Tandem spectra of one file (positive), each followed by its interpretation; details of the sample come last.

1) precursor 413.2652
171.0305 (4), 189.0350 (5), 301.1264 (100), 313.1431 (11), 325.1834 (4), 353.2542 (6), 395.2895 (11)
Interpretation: Tentative composition C24H38NaO4+. This scan alone may not settle the call. Retention 1839 s.

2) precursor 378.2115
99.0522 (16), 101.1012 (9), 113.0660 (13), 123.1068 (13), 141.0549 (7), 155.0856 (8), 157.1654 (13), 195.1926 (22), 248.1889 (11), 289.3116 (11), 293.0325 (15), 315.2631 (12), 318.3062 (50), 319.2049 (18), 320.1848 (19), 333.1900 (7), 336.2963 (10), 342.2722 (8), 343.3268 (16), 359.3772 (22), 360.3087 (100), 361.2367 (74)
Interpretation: Tentative composition C17H32NO8+. This scan alone may not settle the call. Retention 1851 s.

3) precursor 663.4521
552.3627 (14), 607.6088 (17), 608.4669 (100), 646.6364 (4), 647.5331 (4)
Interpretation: Tentative composition C42H64O4P+. This scan alone may not settle the call. Much of the strong signal is not assigned to this ion. Retention 1864 s.

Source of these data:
Sample origin: Homo sapiens
Instrument: LTQ Velos ETD
Run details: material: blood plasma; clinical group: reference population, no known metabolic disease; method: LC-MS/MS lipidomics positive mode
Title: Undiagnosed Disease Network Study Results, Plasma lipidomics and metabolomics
